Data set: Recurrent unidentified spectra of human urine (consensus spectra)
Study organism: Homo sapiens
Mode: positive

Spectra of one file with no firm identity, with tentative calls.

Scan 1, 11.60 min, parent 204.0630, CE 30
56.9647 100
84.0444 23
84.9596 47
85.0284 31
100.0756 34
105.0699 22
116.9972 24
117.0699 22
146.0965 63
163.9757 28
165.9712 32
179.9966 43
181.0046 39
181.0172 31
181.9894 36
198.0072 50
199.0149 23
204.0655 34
Small ions: 105.0699 C8H9+, 100.0756 C5H10NO+, 85.0284 C4H5O2+, 84.0444 C4H6NO+. Possible markers: 84.0444 (glutamate or glutamine fragment).

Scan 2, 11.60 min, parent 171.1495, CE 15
72.0447 9 "C3H6NO+ (C6H13N lost)"
83.0858 3 "C6H11+ (C3H8N2O lost)"
88.9529 8
89.0713 29 "C3H9N2O+ (C6H10 lost)"
100.0761 6 "C5H10NO+ (C4H9N lost)"
106.9633 2
117.0855 2
125.0713 2
129.9796 2
130.0082 6
130.9667 2
143.0861 5
148.0267 3
148.9774 2
150.0439 2
156.0647 3
160.9856 2
171.1495 100 "C9H19N2O+ (precursor)"
C9H19N2O+; most likely C9H18N2O as [M+H]+. No structure assigned. Estimated probability 0.87.

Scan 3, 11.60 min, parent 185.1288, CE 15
84.9600 11
99.9695 14
100.9674 10
117.9801 74
125.1077 43 "C7H13N2+ (C2H4O2 lost)"
126.0917 100 "C7H12NO+ (C2H5NO lost)"
139.9881 7
143.1182 24 "C7H15N2O+ (C2H2O lost)"
143.9591 12
143.9971 14
144.9572 9
144.9922 7
161.9699 22
162.0077 11
162.9677 8
167.0706 8
167.0817 8
185.1284 73 "C9H17N2O2+ (precursor)"
C9H17N2O2+; most likely C9H16N2O2 as [M+H]+. No structure assigned. Estimated probability 0.89.
Possible structures for C9H16N2O2 [M+H]+ (probability): N-[3-(2-oxopyrrolidin-1-yl)propyl]acetamide, CC(=O)NCCCN1CCCC1=O: 0.20; none of these: 0.80

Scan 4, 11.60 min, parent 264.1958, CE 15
58.0653 100 "C3H8N+"
60.9525 4
63.0238 4 "C5H3+"
114.0663 5
165.0485 4
192.9575 5
201.0381 8
204.8883 5
222.0183 7
222.0427 5
222.8992 6
223.0269 5
224.1424 4
240.9100 8
241.0375 13
241.0754 11
259.0479 5
264.1954 76 "C16H26NO2+ (precursor)"
[M+H]+ of C16H25NO2; best candidate, uncertain: Tramadol, COc1cccc(C2(O)CCCCC2CN(C)C)c1. Estimated probability 0.54.
Possible structures for C16H25NO2 [M+H]+ (probability): Tramadol, COc1cccc(C2(O)CCCCC2CN(C)C)c1: 0.54; Desvenlafaxine, CN(C)CC(c1ccc(O)cc1)C1(O)CCCCC1: 0.06; CC1CCCC(CN(C)C)C1(O)c1cccc(O)c1: 0.04; none of these: 0.36

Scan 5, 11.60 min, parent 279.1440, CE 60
56.9649 62
59.0493 51 "C3H7O+"
65.0386 9 "C5H5+"
67.0542 10 "C5H7+"
84.9598 31
87.0442 92 "C4H7O2+ (C8H16O5 lost)"
89.0599 33 "C4H9O2+ (C8H14O5 lost)"
91.0541 11 "C7H7+ (C5H16O7 lost)"
95.0491 12 "C6H7O+ (C6H16O6 lost)"
103.0391 100 "C4H7O3+ (C8H16O4 lost)"
105.0699 14 "C8H9+ (C4H14O7 lost)"
119.0014 12
121.0285 29 "C7H5O2+ (C5H18O5 lost)"
121.0397 10
149.0234 57 "C8H5O3+ (C4H18O4 lost)"
178.2150 9
190.9344 29
219.0570 13
C12H23O7+; most likely C12H22O7 as [M+H]+. No structure assigned. Estimated probability 0.83.

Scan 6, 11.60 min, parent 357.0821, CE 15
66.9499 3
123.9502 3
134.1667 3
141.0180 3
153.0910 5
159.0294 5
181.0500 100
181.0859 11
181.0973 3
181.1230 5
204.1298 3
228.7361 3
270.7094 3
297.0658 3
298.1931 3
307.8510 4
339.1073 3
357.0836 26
Mass differences fit C6H8O6 to 181.0500. Tentative formulas, best first: C15H17O10+, score 0.85. If right, neutral C15H16O10, [M+H]+. If C15H17O10+: assigned ions: 181.0859 C10H13O3+, 181.0500 C9H9O4+, 159.0294 C6H7O5+, 153.0910 C9H13O2+.

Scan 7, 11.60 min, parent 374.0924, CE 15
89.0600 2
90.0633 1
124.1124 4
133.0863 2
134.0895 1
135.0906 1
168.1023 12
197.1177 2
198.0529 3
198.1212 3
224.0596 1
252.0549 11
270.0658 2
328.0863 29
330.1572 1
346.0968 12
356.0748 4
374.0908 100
Mass differences fit CO to 346.0968, CH2O2 to 328.0863. Small ions: 168.1023 C9H14NO2+, 133.0863 C6H13O3+, 124.1124 C8H14N+, 89.0600 C4H9O2+. Tentative formulas, best first: C17H22Cl2NO4+, score 0.28; C21H18ClNNaO2+, score 0.12.

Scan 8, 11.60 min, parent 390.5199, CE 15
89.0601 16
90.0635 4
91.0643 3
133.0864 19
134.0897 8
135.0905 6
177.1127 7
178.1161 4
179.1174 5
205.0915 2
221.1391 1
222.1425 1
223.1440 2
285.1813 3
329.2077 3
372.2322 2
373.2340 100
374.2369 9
Small ions: 133.0864 C6H13O3+, 89.0601 C4H9O2+. Possible markers: 133.0864 (polyethylene glycol unit), 89.0601 (polyethylene glycol unit).

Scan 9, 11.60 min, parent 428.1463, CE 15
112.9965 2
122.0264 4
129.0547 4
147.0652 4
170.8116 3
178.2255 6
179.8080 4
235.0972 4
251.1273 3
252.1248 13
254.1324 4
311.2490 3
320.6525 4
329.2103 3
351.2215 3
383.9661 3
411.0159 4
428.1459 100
Small ions: 147.0652 C6H11O4+, 129.0547 C6H9O3+.

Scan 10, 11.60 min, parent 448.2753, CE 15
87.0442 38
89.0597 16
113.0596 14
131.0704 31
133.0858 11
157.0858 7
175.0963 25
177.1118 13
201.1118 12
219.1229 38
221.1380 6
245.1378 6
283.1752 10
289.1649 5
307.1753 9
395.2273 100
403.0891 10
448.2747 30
Small ions: 157.0858 C8H13O3+, 133.0858 C6H13O3+, 131.0704 C6H11O3+, 113.0596 C6H9O2+, 89.0597 C4H9O2+, 87.0442 C4H7O2+. Possible markers: 89.0597 (polyethylene glycol unit).

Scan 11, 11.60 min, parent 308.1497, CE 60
56.9648 10
57.0335 2
84.0442 2
84.0807 7 "C5H10N+"
84.9596 8
85.0285 100 "C4H5O2+"
91.0542 7 "C7H7+"
93.0697 5 "C7H9+"
95.0491 2
103.0541 4
116.9660 3
121.0650 14 "C8H9O+ (C8H13NO4 lost)"
128.0391 2
137.0595 9 "C8H9O2+ (C8H13NO3 lost)"
147.0443 17 "C9H7O2+ (C7H15NO3 lost)"
261.1811 2
295.8534 2
303.3201 2
Best ion formula, uncertain: C16H22NO5+. Estimated probability 0.88.

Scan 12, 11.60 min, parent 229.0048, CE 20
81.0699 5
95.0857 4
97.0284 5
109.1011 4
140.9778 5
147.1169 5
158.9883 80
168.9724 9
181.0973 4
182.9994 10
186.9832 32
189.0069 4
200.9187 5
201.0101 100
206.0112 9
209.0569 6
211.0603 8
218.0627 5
Mass differences fit CO to 201.0101, CH2O2 to 182.9994.

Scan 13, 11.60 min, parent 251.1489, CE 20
58.0653 11
59.0493 19 "C3H7O+ (C8H16O5 lost)"
87.0443 100 "C4H7O2+ (C7H16O4 lost)"
89.0599 70 "C4H9O2+ (C7H14O4 lost)"
103.0755 24 "C5H11O2+ (C6H12O4 lost)"
131.0705 42 "C6H11O3+ (C5H12O3 lost)"
133.0861 20 "C6H13O3+ (C5H10O3 lost)"
162.9901 25
175.0966 11 "C8H15O4+ (C3H8O2 lost)"
181.0007 12
189.0055 9
205.0160 13
207.0163 32
208.0137 8
209.1326 15
228.9134 12
237.0870 32
249.0272 9
C11H23O6+; most likely C11H22O6 as [M+H]+. No structure assigned. Estimated probability 0.74.

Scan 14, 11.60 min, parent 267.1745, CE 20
73.0285 4
85.0649 6 "C5H9O+ (C14H14 lost)"
89.0598 5
95.0857 5 "C7H11+ (C12H12O lost)"
133.0862 3
162.0915 5
179.1183 4
183.1167 4 "C14H15+ (C5H8O lost)"
197.1329 6 "C15H17+ (C4H6O lost)"
204.8734 3
207.1169 6 "C16H15+ (C3H8O lost)"
221.1285 4
225.1278 66 "C16H17O+ (C3H6 lost)"
244.8868 9
249.1640 5 "C19H21+ (H2O lost)"
249.1849 4
261.8835 3
267.1749 100 "C19H23O+ (precursor)"
Best ion formula, uncertain: C19H23O+. Estimated probability 0.71.

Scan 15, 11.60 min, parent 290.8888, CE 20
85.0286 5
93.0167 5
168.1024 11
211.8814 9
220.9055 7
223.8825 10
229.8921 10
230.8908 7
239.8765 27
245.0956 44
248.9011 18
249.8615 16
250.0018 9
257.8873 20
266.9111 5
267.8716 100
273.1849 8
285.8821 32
Reads as inorganic or metal-containing ion. Estimated probability 0.80.

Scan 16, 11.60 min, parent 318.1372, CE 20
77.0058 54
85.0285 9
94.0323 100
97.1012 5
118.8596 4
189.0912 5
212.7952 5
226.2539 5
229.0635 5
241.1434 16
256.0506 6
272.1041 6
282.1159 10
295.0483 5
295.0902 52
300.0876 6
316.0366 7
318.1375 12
Mass differences fit 2 H2O to 282.1159. Small ions: 85.0285 C4H5O2+.

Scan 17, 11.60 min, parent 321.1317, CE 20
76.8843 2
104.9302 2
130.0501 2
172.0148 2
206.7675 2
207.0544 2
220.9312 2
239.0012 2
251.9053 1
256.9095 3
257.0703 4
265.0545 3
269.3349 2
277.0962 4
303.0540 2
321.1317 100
The ion is C12H26KO7+. This ion alone may not settle the call.

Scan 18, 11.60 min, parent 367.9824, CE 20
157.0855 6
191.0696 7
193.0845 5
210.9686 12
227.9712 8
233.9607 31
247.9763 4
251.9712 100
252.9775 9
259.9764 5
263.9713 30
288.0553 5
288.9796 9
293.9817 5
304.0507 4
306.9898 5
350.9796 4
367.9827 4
Reads as inorganic or metal-containing ion. Estimated probability 0.80.

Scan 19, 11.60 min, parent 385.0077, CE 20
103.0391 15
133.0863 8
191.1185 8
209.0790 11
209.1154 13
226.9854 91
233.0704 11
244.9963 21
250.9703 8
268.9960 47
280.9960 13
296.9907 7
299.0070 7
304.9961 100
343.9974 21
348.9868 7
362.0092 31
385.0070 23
Small ions: 133.0863 C6H13O3+, 103.0391 C4H7O3+. Tentative formulas, best first: C10H12N4NaO7P2+, score 0.36.

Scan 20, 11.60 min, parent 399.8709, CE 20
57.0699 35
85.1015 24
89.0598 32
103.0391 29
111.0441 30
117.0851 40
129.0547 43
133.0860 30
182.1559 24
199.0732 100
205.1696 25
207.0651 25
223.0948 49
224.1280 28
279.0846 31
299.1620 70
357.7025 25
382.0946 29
Small ions: 133.0860 C6H13O3+, 129.0547 C6H9O3+, 111.0441 C6H7O2+, 103.0391 C4H7O3+, 89.0598 C4H9O2+, 85.1015 C6H13+, 57.0699 C4H9+. Possible markers: 133.0860 (polyethylene glycol unit), 89.0598 (polyethylene glycol unit).

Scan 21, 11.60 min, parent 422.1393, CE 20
64.9339 2
138.9181 2
148.0411 2
175.1118 4
193.1225 9 "C12H17O2+"
211.1328 11 "C12H19O3+"
217.0713 2
241.0637 5
246.0767 5
246.1119 14 "C14H16NO3+ (C5H8N2O3S lost)"
255.1130 5 "C15H15N2O2+ (C4H9NO4S lost)"
259.0843 3
264.8480 2
283.1078 14 "C16H15N2O3+ (C3H9NO3S lost)"
301.1184 100 "C16H17N2O4+ (C3H7NO2S lost)"
346.3322 2
384.1368 2
422.1437 12 "C19H24N3O6S+ (precursor)"
C19H24N3O6S+; most likely C19H23N3O6S as [M+H]+. No structure assigned. A better scan would help confirm this. Estimated probability 0.76.

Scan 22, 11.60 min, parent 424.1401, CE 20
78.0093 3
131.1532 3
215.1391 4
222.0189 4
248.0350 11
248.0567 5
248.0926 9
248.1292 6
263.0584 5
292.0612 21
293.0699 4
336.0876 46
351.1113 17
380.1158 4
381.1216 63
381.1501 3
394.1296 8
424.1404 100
Mass differences fit CH2O to 394.1296.

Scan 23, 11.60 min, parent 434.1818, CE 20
58.9144 2
118.9990 2
133.0098 2
183.0809 100 "C13H11O+"
189.0060 3
210.0592 2
258.0507 3
275.7953 2
276.0645 2
307.8249 2
387.8517 2
393.4744 3
Best ion formula, uncertain: C22H28NO8+. A better scan would help confirm this. Estimated probability 0.84.

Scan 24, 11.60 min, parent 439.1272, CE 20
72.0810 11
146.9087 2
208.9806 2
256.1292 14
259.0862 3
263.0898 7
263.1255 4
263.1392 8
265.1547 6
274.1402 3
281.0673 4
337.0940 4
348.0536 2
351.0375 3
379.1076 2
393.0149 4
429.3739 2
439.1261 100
Likely iron adduct ion: FeC16H31O10+. A better scan would help confirm this. Estimated probability 0.72.

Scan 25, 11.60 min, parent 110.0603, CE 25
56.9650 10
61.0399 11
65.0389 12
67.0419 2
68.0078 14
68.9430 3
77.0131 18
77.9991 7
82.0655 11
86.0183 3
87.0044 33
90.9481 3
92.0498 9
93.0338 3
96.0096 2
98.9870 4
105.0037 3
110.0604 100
The ion is C6H8NO+.
